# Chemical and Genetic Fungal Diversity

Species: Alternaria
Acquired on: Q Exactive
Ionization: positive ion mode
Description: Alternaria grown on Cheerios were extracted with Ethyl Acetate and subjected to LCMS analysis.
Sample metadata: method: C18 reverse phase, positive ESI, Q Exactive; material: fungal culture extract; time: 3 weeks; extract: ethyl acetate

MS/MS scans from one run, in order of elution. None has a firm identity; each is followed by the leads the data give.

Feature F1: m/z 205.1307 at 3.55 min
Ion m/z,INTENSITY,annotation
205.1310,100.0,precursor
178.1198,61.5,C9H17NNaO+ loss of HCN
145.0840,16.0,
188.0338,13.8,
187.0750,5.7,
145.1008,5.4,
144.0805,4.2,
179.1236,3.9,
159.0801,3.7,
177.0901,3.5,
131.0855,3.4,C10H11+ loss of H7N2NaO
145.0659,3.3,
146.0877,3.1,
159.1162,2.9,
Assignment: Best ion formula, uncertain: C10H18N2NaO+. A better scan would help confirm this.

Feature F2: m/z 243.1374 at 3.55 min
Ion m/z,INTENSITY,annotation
243.1373,100.0,precursor
99.0438,82.0,C5H7O2+
131.0853,71.5,C10H11+
197.9771,27.4,
139.0751,19.4,C8H11O2+
145.1009,13.8,C11H13+ loss of C5H6O2
73.0283,11.3,C3H5O2+
201.0905,11.1,C13H13O2+ loss of C3H6
155.0852,10.7,C12H11+ loss of C4H8O2
215.0699,9.9,
155.0356,9.4,
225.9719,9.0,
199.0254,8.3,
187.0751,7.9,C12H11O2+ loss of C4H8
Assignment: Best ion formula, uncertain: C16H19O2+.

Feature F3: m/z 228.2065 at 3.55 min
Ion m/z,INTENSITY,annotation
196.0682,100.0,
72.0807,67.0,C4H10N+
183.1488,58.3,C10H19N2O+ loss of C2H7N
156.1380,51.3,C9H18NO+ loss of C3H8N2
168.0734,26.0,
195.0648,25.8,
167.0700,10.2,
136.0471,9.4,
109.1010,8.0,C8H13+
154.0577,7.5,
210.1111,7.4,
164.0419,7.3,
197.0700,6.4,
158.0599,6.1,
Assignment: Composition C12H26N3O+; not identified further. A better scan would help confirm this.

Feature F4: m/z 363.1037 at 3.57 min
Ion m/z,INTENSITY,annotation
261.0752,100.0,C14H13O5+
303.0830,80.3,C14H16NaO6+ loss of C2H4O2
219.0647,59.0,C12H11O4+
186.0394,53.1,
305.0649,44.7,
126.0183,34.3,
263.0544,32.6,C13H11O6+
327.1947,25.8,
86.0598,24.7,
346.1646,24.5,
345.2068,23.4,
153.0543,22.8,C8H9O3+
145.1009,21.9,C11H13+
109.1010,21.8,C8H13+
Assignment: Best ion formula, uncertain: C16H20NaO8+.

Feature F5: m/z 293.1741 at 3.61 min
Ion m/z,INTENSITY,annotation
129.0543,100.0,C6H9O3+
293.1741,40.8,precursor
257.0803,40.7,
111.0438,23.0,C6H7O2+
275.0909,16.9,
229.0855,9.8,
180.0995,5.3,
81.0698,4.8,C6H9+
275.1638,4.7,C17H23O3+ loss of H2O
147.1164,4.5,C11H15+
258.0843,4.5,
123.1165,4.2,C9H15+
83.0490,3.4,
130.0579,3.2,
Assignment: Best ion formula, uncertain: C17H25O4+.

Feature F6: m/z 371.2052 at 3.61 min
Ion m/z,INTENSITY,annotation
111.0438,100.0,C6H7O2+
311.1844,44.9,C17H27O5+ loss of C2H4O2
129.0543,38.3,C6H9O3+
163.1113,32.4,C11H15O+
293.1740,30.5,C17H25O4+ loss of C2H6O3
135.1165,19.2,C10H15+
275.1637,17.1,C17H23O3+ loss of C2H8O4
145.1009,16.7,C11H13+
181.1219,13.8,C11H17O2+
191.1062,11.2,C12H15O2+
147.1165,10.9,C11H15+
113.0594,9.9,C6H9O2+
243.1376,8.4,C16H19O2+
85.0646,7.3,C5H9O+
Assignment: C19H31O7+; most likely C19H30O7 as [M+H]+. No structure assigned.

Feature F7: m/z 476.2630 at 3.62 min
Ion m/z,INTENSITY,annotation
198.1121,100.0,C10H16NO3+
279.1585,96.2,C16H23O4+
261.1479,23.1,C16H21O3+
338.1268,18.7,
243.1375,14.8,C16H19O2+
282.0822,10.5,
99.0439,10.5,C5H7O2+
280.1619,9.8,
139.0750,8.6,C8H11O2+
199.1154,7.5,
153.0905,6.7,C9H13O2+
145.1008,6.1,C11H13+
431.1784,6.0,
449.1899,5.8,
Assignment: Best ion formula, uncertain: C26H38NO7+.

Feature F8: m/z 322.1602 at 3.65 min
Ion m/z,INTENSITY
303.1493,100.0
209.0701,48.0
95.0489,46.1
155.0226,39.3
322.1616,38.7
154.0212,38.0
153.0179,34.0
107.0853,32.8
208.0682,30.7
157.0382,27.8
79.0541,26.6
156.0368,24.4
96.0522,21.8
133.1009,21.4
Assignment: Fragments with one fitting formula: 133.1009 C10H13+, 107.0853 C8H11+, 95.0489 C6H7O+, 79.0541 C6H7+. No formula scored well. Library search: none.
